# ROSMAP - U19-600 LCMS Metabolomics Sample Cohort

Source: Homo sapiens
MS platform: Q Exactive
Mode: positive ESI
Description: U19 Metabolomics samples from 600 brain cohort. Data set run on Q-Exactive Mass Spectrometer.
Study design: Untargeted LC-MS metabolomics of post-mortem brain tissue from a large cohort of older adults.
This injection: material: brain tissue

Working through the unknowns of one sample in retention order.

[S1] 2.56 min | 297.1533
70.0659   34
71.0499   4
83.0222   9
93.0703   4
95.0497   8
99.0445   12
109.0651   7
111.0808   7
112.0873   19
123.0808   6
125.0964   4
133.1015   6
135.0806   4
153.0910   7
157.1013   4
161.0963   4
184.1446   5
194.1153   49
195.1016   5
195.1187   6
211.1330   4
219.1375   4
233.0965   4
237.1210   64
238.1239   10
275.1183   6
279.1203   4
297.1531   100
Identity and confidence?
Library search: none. No formula scored well. Low-mass fragments fit 135.0806 C9H11O+, 133.1015 C10H13+, 125.0964 C8H13O+, 123.0808 C8H11O+, 112.0873 C5H10N3+, 111.0808 C7H11O+, 109.0651 C7H9O+, 99.0445 C5H7O2+, 95.0497 C6H7O+, 93.0703 C7H9+.

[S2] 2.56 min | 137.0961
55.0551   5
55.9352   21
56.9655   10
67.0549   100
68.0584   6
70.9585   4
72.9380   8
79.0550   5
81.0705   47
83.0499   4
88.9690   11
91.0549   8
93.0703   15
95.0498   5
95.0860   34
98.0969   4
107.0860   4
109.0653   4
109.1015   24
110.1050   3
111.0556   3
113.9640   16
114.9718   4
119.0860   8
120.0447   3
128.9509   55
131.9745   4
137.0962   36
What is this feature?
Ion C9H13O+, likely [M+H]+ of C9H12O; structure open.
Annotated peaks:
  55.0551 C4H7+ loss of C5H6O
  67.0549 C5H7+ loss of C4H6O
  79.0550 C6H7+ loss of C3H6O
  81.0705 C6H9+ loss of C3H4O
  91.0549 C7H7+ loss of C2H6O
  93.0703 C7H9+ loss of C2H4O
  95.0498 C6H7O+ loss of C3H6
  95.0860 C7H11+ loss of C2H2O
  109.1015 C8H13+ loss of CO
  119.0860 C9H11+ loss of H2O
  137.0962 C9H13O+ (precursor)

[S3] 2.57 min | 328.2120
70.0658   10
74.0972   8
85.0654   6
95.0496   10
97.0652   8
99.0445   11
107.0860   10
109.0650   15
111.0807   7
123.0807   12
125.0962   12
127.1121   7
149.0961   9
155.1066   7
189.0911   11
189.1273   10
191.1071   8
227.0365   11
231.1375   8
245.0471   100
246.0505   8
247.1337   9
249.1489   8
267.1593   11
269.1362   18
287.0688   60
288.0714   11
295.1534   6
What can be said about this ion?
Best ion formula, uncertain: C17H30NO5+. Much of the strong signal is not assigned to this ion.

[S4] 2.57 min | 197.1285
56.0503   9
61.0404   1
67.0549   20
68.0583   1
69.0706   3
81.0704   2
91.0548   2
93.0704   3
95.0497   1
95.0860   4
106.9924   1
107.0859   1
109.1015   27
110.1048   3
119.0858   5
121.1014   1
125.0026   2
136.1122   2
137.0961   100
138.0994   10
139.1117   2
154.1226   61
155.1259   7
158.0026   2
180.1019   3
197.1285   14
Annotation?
Ion C10H17N2O2+, likely [M+H]+ of C10H16N2O2; structure open.
Annotated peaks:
  56.0503 C3H6N+
  67.0549 C5H7+
  109.1015 C8H13+ loss of C2H4N2O2
  119.0858 C9H11+ loss of CH6N2O2
  137.0961 C9H13O+ loss of CH4N2O
  154.1226 C9H16NO+ loss of HNCO
  197.1285 C10H17N2O2+ (precursor)

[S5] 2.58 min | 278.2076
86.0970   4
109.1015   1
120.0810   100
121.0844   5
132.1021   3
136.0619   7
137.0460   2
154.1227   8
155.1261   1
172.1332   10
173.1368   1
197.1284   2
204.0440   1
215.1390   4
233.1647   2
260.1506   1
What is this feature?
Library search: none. Candidate ion formulas, none certain: C12H28N3O4+ (score 0.62, explains 63%). If right, neutral C12H27N3O4, [M+H]+. If C12H28N3O4+: main product ions: 215.1390 C10H19N2O3+, 172.1332 C9H18NO2+, 154.1227 C9H16NO+, 120.0810 C8H10N+, 86.0970 C5H12N+.

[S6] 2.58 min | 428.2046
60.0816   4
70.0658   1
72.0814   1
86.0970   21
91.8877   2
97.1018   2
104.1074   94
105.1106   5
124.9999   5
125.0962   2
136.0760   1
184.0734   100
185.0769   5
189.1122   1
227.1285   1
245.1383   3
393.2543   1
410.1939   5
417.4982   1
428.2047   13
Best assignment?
Likely the lipid LPC 9:1;O2 (C17H34NO9P, [M+H]+).
Annotated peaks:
  86.0970 C5H12N+
  104.1074 C5H14NO+
  124.9999 C2H6O4P+
  184.0734 C5H15NO4P+
  410.1939 C17H33NO8P+ loss of H2O
  428.2047 C17H35NO9P+ (precursor)

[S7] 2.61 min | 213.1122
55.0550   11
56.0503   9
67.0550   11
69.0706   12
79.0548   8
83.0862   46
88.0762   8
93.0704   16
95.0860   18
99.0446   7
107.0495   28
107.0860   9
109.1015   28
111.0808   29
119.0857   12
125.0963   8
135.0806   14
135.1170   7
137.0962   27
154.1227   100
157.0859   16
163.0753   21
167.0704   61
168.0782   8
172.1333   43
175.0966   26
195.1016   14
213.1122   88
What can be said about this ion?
Ion C11H17O4+, likely [M+H]+ of C11H16O4; structure open.
Ranked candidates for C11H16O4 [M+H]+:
  4-(3-hydroxypropyl)-2,6-dimethoxyphenol, COc1cc(CCCO)cc(OC)c1O: 0.14
  other: 0.86
Annotated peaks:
  55.0550 C4H7+
  67.0550 C5H7+
  69.0706 C5H9+
  79.0548 C6H7+
  83.0862 C6H11+
  93.0704 C7H9+
  95.0860 C7H11+
  99.0446 C5H7O2+
  107.0495 C7H7O+
  107.0860 C8H11+
  109.1015 C8H13+
  111.0808 C7H11O+
  119.0857 C9H11+ loss of C2H6O4
  125.0963 C8H13O+ loss of C3H4O3
  135.0806 C9H11O+ loss of C2H6O3
  135.1170 C10H15+ loss of CH2O4
  137.0962 C9H13O+ loss of C2H4O3
  157.0859 C8H13O3+ loss of C3H4O
  163.0753 C10H11O2+ loss of CH6O2
  167.0704 C9H11O3+ loss of C2H6O
  175.0966 C8H15O4+ loss of C3H2
  195.1016 C11H15O3+ loss of H2O
  213.1122 C11H17O4+ (precursor)

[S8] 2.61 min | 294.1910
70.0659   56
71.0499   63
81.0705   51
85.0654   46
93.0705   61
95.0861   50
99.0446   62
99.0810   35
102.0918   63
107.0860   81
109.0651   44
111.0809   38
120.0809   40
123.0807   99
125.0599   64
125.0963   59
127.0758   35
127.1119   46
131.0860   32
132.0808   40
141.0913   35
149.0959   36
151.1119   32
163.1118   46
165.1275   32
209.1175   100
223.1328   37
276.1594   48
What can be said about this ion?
Best ion formula, uncertain: C13H28NO6+. A better scan would help confirm this.
Annotated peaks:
  71.0499 C4H7O+
  81.0705 C6H9+
  85.0654 C5H9O+
  93.0705 C7H9+
  95.0861 C7H11+
  99.0446 C5H7O2+
  99.0810 C6H11O+
  107.0860 C8H11+
  109.0651 C7H9O+
  111.0809 C7H11O+
  123.0807 C8H11O+
  125.0599 C7H9O2+
  125.0963 C8H13O+
  127.0758 C7H11O2+
  127.1119 C8H15O+
  131.0860 C10H11+
  141.0913 C8H13O2+
  149.0959 C10H13O+
  151.1119 C10H15O+
  163.1118 C11H15O+
  165.1275 C11H17O+
  209.1175 C12H17O3+ loss of CH11NO3
  223.1328 C13H19O3+ loss of H9NO3
